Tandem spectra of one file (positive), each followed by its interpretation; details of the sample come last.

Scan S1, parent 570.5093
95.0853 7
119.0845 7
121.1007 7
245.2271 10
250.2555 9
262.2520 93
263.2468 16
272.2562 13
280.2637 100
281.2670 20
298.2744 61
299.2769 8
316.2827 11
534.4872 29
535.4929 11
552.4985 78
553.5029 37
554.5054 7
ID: Likely formula C34H67NO5 ([M+H]+, ion C34H68NO5+). (p = 0.99). Retention 10.4 min.
Fragment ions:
  95.0853: C7H11+
  119.0845: C9H11+
  121.1007: C9H13+
  245.2271: C18H29+
  262.2520: C18H32N+
  280.2637: C18H34NO+
  298.2744: C18H36NO2+
  534.4872: C34H64NO3+
  552.4985: C34H66NO4+

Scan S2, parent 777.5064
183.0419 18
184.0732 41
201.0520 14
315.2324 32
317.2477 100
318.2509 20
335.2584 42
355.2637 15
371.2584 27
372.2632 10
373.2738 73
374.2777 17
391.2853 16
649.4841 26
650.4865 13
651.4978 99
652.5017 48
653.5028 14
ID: No confident formula. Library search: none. Retention 10.5 min.

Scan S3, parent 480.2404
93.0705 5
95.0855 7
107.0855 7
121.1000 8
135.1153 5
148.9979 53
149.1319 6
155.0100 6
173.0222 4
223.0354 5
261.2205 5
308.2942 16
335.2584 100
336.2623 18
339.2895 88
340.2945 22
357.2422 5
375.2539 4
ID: Small ions: 149.1319 C11H17+, 107.0855 C8H11+, 95.0855 C7H11+, 93.0705 C7H9+. No confident formula. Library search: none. Retention 7.1 min.

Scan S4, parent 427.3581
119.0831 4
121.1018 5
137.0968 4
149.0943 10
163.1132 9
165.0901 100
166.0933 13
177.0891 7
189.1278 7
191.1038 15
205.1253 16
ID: Ranked ion formulas (unconfirmed): C29H47O2+ (38% of fragment height). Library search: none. Retention 10.4 min.

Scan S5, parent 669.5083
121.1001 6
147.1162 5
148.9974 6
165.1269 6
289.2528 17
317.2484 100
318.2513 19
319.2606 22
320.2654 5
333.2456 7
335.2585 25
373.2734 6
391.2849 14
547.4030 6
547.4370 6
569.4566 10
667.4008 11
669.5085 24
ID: Tentative composition C42H69O6+. (p = 0.59). Retention 10.4 min.
Fragment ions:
  121.1001: C9H13+
  147.1162: C11H15+
  165.1269: C11H17O+
  289.2528: C20H33O+
  317.2484: C21H33O2+
  335.2585: C21H35O3+
  373.2734: C24H37O3+
  391.2849: C24H39O4+
  547.4370: C34H59O5+
  569.4566: C37H61O4+
  669.5085: precursor

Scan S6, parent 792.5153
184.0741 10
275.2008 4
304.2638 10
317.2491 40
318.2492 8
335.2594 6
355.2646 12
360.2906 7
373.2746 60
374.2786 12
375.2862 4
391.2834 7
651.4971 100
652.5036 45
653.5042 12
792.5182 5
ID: Neutral losses: C2H8NO4P to 651.4971. No confident formula. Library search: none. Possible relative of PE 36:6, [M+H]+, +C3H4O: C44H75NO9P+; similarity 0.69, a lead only. Retention 9.1 min.

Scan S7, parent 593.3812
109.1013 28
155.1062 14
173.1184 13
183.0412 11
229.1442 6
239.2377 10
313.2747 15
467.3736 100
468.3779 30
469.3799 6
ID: Likely formula C30H57O9P ([M+H]+, ion C30H58O9P+). (p = 0.82). Retention 9.4 min.
Candidates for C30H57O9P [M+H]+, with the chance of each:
  20% CCCCCCCCCCCCCCCC(=O)OCC(COP(=O)(O)OCC)OC(=O)CCCCCCCC=O (in silico)
  80% none of these
Fragment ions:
  109.1013: C8H13+
  155.1062: C9H15O2+
  183.0412: C5H12O5P+
  229.1442: C12H21O4+
  239.2377: C16H31O+
  313.2747: C19H37O3+
  467.3736: C28H51O5+

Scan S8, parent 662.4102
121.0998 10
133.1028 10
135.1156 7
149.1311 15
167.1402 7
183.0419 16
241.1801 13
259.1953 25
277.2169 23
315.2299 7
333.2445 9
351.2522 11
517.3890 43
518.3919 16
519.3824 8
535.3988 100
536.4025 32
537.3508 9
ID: No confident formula. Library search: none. Retention 8.8 min.

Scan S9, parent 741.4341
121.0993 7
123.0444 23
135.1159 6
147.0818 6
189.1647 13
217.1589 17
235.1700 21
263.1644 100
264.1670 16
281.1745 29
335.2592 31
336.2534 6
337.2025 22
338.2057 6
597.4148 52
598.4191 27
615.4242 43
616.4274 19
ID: Small ions: 123.0444 C7H7O2+. No confident formula. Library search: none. Retention 8.7 min.

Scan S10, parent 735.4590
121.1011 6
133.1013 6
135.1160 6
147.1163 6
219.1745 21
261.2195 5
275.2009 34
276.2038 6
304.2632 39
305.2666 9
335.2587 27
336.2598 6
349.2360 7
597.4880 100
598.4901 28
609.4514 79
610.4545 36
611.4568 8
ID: Small ions: 147.1163 C11H15+, 135.1160 C10H15+, 133.1013 C10H13+, 121.1011 C9H13+. No confident formula. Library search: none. Retention 10.2 min.

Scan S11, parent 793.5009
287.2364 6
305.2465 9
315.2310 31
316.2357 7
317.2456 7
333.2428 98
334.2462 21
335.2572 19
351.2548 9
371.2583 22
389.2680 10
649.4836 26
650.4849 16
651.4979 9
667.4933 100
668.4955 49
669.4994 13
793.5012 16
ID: Tentative composition C44H74O10P+. (p = 0.51). Retention 10.4 min.
Fragment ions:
  287.2364: C20H31O+
  305.2465: C20H33O2+
  315.2310: C21H31O2+
  333.2428: C21H33O3+
  335.2572: C21H35O3+
  371.2583: C24H35O3+
  389.2680: C24H37O4+
  649.4836: C42H65O5+
  793.5012: precursor

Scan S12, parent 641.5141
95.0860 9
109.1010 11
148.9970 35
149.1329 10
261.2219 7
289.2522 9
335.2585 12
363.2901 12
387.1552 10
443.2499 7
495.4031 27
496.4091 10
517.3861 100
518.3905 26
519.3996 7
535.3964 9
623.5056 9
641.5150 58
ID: Tentative composition C41H69O5+. Retention 10.1 min.
Fragment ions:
  95.0860: C7H11+
  109.1010: C8H13+
  149.1329: C11H17+
  261.2219: C18H29O+
  289.2522: C20H33O+
  335.2585: C21H35O3+
  363.2901: C23H39O3+
  495.4031: C30H55O5+
  517.3861: C32H53O5+
  623.5056: C41H67O4+
  641.5150: precursor

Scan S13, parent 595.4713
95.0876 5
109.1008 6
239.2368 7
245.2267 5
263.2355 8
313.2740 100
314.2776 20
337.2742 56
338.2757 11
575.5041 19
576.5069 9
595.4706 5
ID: Small ions: 109.1008 C8H13+. Ranked ion formulas (unconfirmed): C39H63O4+ (57% of fragment height). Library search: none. Retention 10.6 min.

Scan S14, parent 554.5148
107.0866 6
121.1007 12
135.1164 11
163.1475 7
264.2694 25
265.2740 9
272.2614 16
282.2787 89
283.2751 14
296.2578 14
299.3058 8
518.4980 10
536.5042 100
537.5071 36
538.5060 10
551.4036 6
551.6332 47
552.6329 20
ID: Likely formula C34H67NO4 ([M+H]+, ion C34H68NO4+). (p = 0.96). Retention 10.1 min.
Fragment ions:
  121.1007: C9H13+
  135.1164: C10H15+
  163.1475: C12H19+
  264.2694: C18H34N+
  282.2787: C18H36NO+
  296.2578: C18H34NO2+
  536.5042: C34H66NO3+

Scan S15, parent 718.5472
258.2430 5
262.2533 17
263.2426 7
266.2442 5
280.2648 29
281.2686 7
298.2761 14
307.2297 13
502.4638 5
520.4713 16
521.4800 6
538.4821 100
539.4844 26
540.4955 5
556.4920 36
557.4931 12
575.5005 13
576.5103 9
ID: Tentatively the lipid HexCer 33:1;O4 (C39H75NO10, [M+H]+). (p = 0.61). Retention 9.4 min.
Fragment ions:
  258.2430: C15H32NO2+
  262.2533: C18H32N+
  307.2297: C22H29N+•
  520.4713: C33H62NO3+
  538.4821: C33H64NO4+
  540.4955: C33H66NO4+
  556.4920: C33H66NO5+
  575.5005: C37H67O4+

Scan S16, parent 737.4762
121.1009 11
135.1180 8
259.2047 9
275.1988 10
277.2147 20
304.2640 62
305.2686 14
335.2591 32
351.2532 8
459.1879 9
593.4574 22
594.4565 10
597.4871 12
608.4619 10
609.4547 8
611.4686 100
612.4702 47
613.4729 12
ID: Small ions: 121.1009 C9H13+. No confident formula. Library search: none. Retention 10.5 min.

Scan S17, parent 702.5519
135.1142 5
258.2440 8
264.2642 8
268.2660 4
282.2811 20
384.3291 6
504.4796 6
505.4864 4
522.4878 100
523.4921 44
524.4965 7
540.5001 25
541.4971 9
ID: Likely formula C39H75NO9 ([M+H]+, ion C39H76NO9+). A better scan would help confirm this. (p = 0.89). Retention 9.9 min.
Fragment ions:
  522.4878: C33H64NO3+
  540.5001: C33H66NO4+
  541.4971: C37H65O2+

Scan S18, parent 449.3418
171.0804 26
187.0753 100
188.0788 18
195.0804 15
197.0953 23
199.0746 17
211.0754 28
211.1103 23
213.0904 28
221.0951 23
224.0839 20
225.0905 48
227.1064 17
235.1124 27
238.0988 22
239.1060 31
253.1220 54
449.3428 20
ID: Tentative composition C31H45O2+. (p = 0.88). Retention 10.5 min.
Candidates, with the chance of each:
  30% CC(=CCC1=C(C)C(=O)c2ccccc2C1=O)CCC=C(C)CCCC(C)CCCC(C)C as [M+H]+
  4% CC1=C(C=CC(C)(O)CCCC(C)CCCC(C)CCCC(C)C)C(=O)c2ccccc2C1=O as [M+H-H2O]+
  66% none of these
Fragment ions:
  171.0804: C12H11O+
  187.0753: C12H11O2+
  195.0804: C14H11O+
  197.0953: C14H13O+
  199.0746: C13H11O2+
  211.0754: C14H11O2+
  213.0904: C14H13O2+
  221.0951: C16H13O+
  224.0839: C15H12O2+•
  225.0905: C15H13O2+
  227.1064: C15H15O2+
  235.1124: C17H15O+
  238.0988: C16H14O2+•
  239.1060: C16H15O2+
  253.1220: C17H17O2+
  449.3428: precursor

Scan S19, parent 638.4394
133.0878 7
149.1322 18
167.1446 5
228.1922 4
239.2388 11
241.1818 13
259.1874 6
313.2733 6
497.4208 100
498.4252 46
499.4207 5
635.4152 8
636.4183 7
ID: Tentatively the lipid PE 27:0;O (C32H64NO9P, [M+H]+). (p = 0.59). Retention 8.1 min.
Fragment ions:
  149.1322: C11H17+
  241.1818: C17H23N+•
  313.2733: C19H37O3+
  497.4208: C30H57O5+

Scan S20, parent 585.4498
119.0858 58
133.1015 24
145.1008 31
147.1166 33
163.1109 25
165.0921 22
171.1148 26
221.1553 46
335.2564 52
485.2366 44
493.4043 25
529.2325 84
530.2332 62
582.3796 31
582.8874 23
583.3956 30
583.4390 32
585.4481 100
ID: Small ions: 147.1166 C11H15+, 145.1008 C11H13+, 133.1015 C10H13+, 119.0858 C9H11+. No confident formula. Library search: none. Retention 8.8 min.

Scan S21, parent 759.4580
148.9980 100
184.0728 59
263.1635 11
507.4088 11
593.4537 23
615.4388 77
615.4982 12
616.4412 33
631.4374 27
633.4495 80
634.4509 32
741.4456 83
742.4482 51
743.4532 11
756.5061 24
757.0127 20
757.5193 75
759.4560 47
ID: Neutral losses: H2O to 741.4456. Ranked ion formulas (unconfirmed): C45H63N2O8+ (72% of fragment height). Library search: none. Retention 10.0 min.

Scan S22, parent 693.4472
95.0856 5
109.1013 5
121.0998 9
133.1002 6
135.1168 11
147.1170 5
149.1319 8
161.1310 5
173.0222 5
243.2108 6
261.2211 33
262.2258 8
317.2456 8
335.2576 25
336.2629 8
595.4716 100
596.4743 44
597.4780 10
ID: Likely the lipid PA 36:6 (C39H65O8P, [M+H]+). (p = 0.74). Retention 10.4 min.
Fragment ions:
  95.0856: C7H11+
  109.1013: C8H13+
  133.1002: C10H13+
  135.1168: C10H15+
  147.1170: C11H15+
  149.1319: C11H17+
  243.2108: C18H27+
  261.2211: C18H29O+
  335.2576: C21H35O3+
  595.4716: C39H63O4+

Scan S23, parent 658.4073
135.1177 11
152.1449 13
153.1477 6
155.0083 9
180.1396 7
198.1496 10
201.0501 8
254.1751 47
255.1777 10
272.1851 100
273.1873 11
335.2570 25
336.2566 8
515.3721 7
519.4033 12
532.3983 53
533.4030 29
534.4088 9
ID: Tentatively the lipid PE 27:1;O (C32H62NO9P, [M+Na]+). This ion alone may not settle the call. (p = 0.61). Retention 8.6 min.
Fragment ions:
  198.1496: C11H20NO2+
  254.1751: C14H24NO3+
  272.1851: C14H26NO4+
  335.2570: C21H35O3+
  519.4033: C30H56NaO5+
  532.3983: C30H55NNaO5+

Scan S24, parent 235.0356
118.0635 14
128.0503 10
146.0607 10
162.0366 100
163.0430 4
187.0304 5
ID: Ranked ion formulas (unconfirmed): C11H11N2S2+ (32% of fragment height). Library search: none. Retention 6.3 min.

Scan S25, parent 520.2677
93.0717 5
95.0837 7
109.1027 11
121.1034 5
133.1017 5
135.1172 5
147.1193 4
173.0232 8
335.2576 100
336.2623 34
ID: Tentative composition C24H43NO9P+. A better scan would help confirm this. (p = 0.87). Retention 6.3 min.
Fragment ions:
  133.1017: C10H13+
  135.1172: C10H15+
  335.2576: C21H35O3+

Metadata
Source given for the study: food metagenome
Instrument: maXis
Preparation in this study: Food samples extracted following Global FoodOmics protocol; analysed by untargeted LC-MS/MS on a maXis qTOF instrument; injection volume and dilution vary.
Method: dilution 1x
Material: napa cabbage
Project: GFOP - subsets - Qemistree
Tags: food, global foodomics
